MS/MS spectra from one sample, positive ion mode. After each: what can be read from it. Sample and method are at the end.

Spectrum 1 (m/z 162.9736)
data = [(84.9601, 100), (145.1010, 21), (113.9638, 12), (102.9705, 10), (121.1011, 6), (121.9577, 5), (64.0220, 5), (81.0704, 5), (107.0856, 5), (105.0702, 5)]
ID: Reads as inorganic or metal-containing ion. Retention time: 3.4 min.

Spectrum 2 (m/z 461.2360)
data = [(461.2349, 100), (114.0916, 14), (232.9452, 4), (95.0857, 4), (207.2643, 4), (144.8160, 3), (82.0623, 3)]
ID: Small ions: 114.0916 C6H12NO+, 95.0857 C7H11+. Retention time: 3.4 min.

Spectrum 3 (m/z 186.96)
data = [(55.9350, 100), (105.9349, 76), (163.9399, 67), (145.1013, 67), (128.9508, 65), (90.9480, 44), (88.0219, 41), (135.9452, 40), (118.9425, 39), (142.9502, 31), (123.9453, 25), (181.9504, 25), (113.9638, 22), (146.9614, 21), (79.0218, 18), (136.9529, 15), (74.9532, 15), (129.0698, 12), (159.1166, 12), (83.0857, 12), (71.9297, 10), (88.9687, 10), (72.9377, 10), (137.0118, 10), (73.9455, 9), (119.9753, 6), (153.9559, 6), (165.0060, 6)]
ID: Reads as inorganic or metal-containing ion. Retention time: 3.4 min.

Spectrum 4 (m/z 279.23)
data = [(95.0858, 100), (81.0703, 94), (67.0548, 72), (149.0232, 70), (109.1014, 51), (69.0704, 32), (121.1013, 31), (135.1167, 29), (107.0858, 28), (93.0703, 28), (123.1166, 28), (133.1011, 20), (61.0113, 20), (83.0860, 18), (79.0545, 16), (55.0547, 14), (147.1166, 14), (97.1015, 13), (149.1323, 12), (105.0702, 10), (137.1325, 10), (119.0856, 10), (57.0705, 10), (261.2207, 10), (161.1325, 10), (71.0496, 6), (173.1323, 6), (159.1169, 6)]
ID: Small ions: 135.1167 C10H15+, 123.1166 C9H15+, 83.0860 C6H11+, 69.0704 C5H9+, 67.0548 C5H7+. Retention time: 3.5 min.

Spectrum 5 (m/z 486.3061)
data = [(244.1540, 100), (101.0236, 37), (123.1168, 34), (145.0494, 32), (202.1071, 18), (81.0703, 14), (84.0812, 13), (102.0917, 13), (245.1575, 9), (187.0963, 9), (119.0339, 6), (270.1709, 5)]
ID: Small ions: 123.1168 C9H15+, 102.0917 C5H12NO+, 101.0236 C4H5O3+, 84.0812 C5H10N+, 81.0703 C6H9+. Retention time: 3.5 min.

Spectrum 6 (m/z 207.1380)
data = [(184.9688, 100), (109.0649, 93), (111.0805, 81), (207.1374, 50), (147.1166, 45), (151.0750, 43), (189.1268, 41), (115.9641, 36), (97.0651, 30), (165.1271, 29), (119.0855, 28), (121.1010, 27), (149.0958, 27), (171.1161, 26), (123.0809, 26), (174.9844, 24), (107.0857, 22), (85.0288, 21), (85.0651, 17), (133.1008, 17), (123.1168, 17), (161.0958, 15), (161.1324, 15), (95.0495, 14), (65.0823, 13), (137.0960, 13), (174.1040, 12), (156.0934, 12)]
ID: Small ions: 147.1166 C11H15+, 119.0855 C9H11+, 111.0805 C7H11O+, 109.0649 C7H9O+, 97.0651 C6H9O+. Retention time: 3.5 min.

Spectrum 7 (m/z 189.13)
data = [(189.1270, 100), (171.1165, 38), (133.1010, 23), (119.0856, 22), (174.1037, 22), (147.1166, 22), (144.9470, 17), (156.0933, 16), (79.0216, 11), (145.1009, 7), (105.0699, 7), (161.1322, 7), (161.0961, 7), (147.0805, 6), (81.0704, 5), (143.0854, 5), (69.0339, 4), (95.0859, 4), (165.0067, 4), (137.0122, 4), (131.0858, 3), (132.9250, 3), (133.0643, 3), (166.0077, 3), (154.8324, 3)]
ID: No annotation. Retention time: 3.5 min.

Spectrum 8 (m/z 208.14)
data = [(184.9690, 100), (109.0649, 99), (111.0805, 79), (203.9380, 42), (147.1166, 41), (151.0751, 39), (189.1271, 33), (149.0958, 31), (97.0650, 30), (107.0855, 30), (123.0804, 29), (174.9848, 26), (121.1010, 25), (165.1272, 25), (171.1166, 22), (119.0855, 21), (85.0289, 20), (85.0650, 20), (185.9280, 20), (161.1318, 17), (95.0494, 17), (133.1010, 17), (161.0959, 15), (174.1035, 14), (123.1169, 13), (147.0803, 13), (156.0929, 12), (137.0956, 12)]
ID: Not annotated. Retention time: 3.5 min.

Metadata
Organism: Euphorbiaceae
MS platform: Q-Exactive Plus
Preparation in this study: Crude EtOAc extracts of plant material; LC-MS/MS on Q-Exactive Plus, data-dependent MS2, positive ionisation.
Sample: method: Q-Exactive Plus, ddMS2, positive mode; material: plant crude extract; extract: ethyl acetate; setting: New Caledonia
Data set: New Caledonian Euphorbiaceae part2
